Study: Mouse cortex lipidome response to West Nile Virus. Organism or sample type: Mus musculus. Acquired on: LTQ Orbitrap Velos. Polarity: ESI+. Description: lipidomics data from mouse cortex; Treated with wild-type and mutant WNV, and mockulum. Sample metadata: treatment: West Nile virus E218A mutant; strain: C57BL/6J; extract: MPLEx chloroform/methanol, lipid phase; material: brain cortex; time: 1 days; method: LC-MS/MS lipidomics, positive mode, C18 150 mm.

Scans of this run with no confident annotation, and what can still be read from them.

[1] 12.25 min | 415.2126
151.111|10 [C10H15O+]; 159.117|5 [C12H15+]; 177.127|8 [C12H17O+]; 233.083|100 [C13H14ClN2+]; 397.203|44 [C24H30ClN2O+ loss of H2O]; 415.213|50 [C24H32ClN2O2+ (precursor)]
Assignment: Best ion formula, uncertain: C24H32ClN2O2+.

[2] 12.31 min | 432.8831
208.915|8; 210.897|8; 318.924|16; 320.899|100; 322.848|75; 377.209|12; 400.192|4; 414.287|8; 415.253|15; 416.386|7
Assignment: Reads as inorganic or metal-containing ion. A better scan would help confirm this.

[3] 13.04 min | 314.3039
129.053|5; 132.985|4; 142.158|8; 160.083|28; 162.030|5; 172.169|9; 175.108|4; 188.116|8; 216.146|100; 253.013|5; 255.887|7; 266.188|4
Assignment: Best ion formula, uncertain: C19H40NO2+. A better scan would help confirm this.

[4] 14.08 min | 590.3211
133.086|6; 146.981|100 [C2H5NaO4P+]; 385.273|36 [C25H37O3+]; 407.255|47; 531.247|64 [C27H41NaO7P+ loss of C3H9N]; 590.319|4 [C30H50NNaO7P+ (precursor)]
Assignment: Probably LPC 22:6, C30H50NO7P, as [M+Na]+.

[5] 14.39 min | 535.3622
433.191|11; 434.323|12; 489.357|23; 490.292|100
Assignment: Mass differences fit CH2O2 to 489.357. Candidate ion formulas, none certain: C32H47N4O3+ (73% of fragment height); C31H51O7+ (69% of fragment height). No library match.

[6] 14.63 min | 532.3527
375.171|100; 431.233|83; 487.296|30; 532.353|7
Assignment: Mass differences fit C2H7N to 487.296. Candidate ion formulas, none certain: C31H51NO4P+ (86% of fragment height). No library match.

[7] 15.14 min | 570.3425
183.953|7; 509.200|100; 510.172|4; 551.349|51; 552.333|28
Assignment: Best ion formula, uncertain: C30H51NO7P+. What was isolated is the M+2 isotope of that ion.

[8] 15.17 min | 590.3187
104.107|58 [C5H14NO+]; 121.064|5 [C8H9O+]; 133.085|15; 146.981|15 [C2H5NaO4P+]; 165.090|5 [C10H13O2+]; 247.204|7 [C17H27O+]; 291.231|12 [C19H31O2+]; 407.254|5; 531.246|100 [C27H41NaO7P+ loss of C3H9N]
Assignment: Tentatively the lipid LPC 22:6 (C30H50NO7P, [M+Na]+).

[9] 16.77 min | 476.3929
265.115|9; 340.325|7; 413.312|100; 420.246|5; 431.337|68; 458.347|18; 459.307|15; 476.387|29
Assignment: Mass differences fit C2H7N to 431.337. Candidate ion formulas, none certain: C26H54NO6+ (39% of fragment height). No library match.

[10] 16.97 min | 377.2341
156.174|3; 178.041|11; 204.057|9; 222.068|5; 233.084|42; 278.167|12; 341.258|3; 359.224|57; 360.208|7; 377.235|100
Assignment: Mass differences fit NH3 to 360.208, H2O to 359.224. Candidate ion formulas, none certain: C22H34ClN2O+ (100% of fragment height). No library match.

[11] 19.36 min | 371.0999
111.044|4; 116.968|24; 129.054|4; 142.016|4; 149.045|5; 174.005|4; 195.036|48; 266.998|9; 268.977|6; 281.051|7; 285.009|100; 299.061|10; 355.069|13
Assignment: Reads as siloxane background ion.

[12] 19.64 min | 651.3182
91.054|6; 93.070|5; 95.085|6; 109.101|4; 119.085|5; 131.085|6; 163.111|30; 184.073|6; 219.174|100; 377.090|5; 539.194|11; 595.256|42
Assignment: Mass differences fit C4H8 to 595.256. Candidate ion formulas, none certain: C30H51O15+ (100% of fragment height). If right, neutral C30H50O15, [M+H]+. If C30H51O15+: main product ions: 595.256 C26H43O15+, 539.194 C22H35O15+, 377.090 C11H21O14+, 219.174 C15H23O+, 163.111 C11H15O+, 131.085 C10H11+, 119.085 C9H11+, 109.101 C8H13+, 95.085 C7H11+, 93.070 C7H9+, 91.054 C7H7+. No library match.

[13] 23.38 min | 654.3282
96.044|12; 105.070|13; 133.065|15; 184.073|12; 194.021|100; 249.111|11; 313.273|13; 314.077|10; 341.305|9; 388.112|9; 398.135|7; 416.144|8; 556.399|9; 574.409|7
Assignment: Small ions: 105.070 C8H9+, 96.044 C5H6NO+. Formula: undetermined. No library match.

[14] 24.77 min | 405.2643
178.041|10 [C10H9ClN+]; 184.206|3 [C12H26N+]; 204.057|9 [C12H11ClN+]; 222.068|4 [C12H13ClNO+]; 233.084|39 [C13H14ClN2+]; 306.198|10 [C19H29ClN+ loss of C5H9NO]; 369.289|3 [C24H37N2O+ loss of HCl]; 387.255|61 [C24H36ClN2+ loss of H2O]; 388.240|7 [C24H35ClNO+ loss of NH3]; 405.266|100 [C24H38ClN2O+ (precursor)]
Assignment: Best ion formula, uncertain: C24H38ClN2O+.

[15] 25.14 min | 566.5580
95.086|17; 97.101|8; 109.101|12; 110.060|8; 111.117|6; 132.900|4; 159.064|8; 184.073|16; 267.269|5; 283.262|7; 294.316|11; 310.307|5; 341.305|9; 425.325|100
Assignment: Small ions: 111.117 C8H15+, 109.101 C8H13+, 97.101 C7H13+, 95.086 C7H11+. Formula: undetermined. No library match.

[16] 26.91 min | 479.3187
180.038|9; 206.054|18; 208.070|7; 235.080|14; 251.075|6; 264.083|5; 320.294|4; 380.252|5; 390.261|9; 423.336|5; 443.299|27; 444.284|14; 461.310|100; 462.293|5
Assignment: Mass differences fit H2O to 461.310, H2O + NH3 to 444.284, 2 H2O to 443.299. Candidate ion formulas, none certain: C23H44N4NaO5+ (90% of fragment height). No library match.

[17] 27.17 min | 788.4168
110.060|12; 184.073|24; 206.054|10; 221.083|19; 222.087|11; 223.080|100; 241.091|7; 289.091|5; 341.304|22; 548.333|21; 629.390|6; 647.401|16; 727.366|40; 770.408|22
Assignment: Mass differences fit H2O to 770.408, C2H8NO4P to 647.401. Small ions: 110.060 C6H8NO+. Formula: undetermined. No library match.

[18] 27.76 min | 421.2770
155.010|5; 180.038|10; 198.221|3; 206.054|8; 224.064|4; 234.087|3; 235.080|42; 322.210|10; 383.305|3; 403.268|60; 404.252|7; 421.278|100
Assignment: Mass differences fit NH3 to 404.252, H2O to 403.268. Candidate ion formulas, none certain: C20H38N4NaO4+ (83% of fragment height). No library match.

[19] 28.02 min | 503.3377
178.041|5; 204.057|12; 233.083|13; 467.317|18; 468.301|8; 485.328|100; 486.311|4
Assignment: Mass differences fit H2O to 485.328, 2 H2O to 467.317. Candidate ion formulas, none certain: C30H48ClN2O2+ (100% of fragment height); C31H43N4O2+ (97% of fragment height). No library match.

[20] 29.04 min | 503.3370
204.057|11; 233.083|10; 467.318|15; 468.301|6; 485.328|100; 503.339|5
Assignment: Mass differences fit H2O to 485.328, 2 H2O to 467.318. Candidate ion formulas, none certain: C30H48ClN2O2+ (97% of fragment height). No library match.

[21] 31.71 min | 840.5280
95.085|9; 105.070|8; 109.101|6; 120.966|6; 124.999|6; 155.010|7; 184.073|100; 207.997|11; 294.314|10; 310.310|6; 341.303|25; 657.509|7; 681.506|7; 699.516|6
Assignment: Small ions: 109.101 C8H13+, 105.070 C8H9+, 95.085 C7H11+. Formula: undetermined. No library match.

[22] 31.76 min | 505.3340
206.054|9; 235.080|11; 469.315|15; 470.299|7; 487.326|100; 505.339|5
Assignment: Mass differences fit H2O to 487.326, 2 H2O to 469.315. Candidate ion formulas, none certain: C25H46N4NaO5+ (94% of fragment height). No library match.

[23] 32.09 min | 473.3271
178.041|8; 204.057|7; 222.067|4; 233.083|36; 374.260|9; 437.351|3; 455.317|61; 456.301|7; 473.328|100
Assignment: Mass differences fit NH3 to 456.301, H2O to 455.317. Candidate ion formulas, none certain: C29H46ClN2O+ (92% of fragment height). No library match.

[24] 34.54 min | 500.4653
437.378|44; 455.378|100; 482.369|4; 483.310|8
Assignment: Best ion formula, uncertain: C30H62NO4+. A better scan would help confirm this. Much of the strong signal is not assigned to this ion.

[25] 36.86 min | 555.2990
387.113|15 [C24H20O3P+]; 443.175|100 [C28H28O3P+]; 499.237|47 [C32H36O3P+ loss of C4H8]
Assignment: Ion C36H44O3P+, likely [M+H]+ of C36H43O3P; structure open. Class: Benzene and substituted derivatives.

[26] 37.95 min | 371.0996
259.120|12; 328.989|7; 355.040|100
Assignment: Reads as siloxane background ion. A better scan would help confirm this.

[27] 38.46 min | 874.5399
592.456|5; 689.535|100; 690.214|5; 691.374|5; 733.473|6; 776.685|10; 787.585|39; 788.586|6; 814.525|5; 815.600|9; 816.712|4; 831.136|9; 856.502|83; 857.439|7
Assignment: Best ion formula, uncertain: C45H81NO13P+.

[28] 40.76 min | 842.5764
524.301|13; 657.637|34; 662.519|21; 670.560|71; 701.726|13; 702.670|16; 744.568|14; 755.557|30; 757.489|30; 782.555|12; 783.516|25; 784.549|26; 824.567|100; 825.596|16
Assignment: Mass differences fit H2O to 824.567, C2H4O2 to 782.555. Formula: undetermined. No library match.

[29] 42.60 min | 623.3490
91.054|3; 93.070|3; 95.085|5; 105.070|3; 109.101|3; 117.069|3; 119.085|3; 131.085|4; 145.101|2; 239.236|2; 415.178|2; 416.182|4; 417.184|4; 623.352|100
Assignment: Small ions: 145.101 C11H13+, 131.085 C10H11+, 119.085 C9H11+, 117.069 C9H9+, 109.101 C8H13+, 105.070 C8H9+, 95.085 C7H11+, 93.070 C7H9+, 91.054 C7H7+. Often a marker: 91.054 (benzyl or tropylium); isomers are possible. Formula: undetermined. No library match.
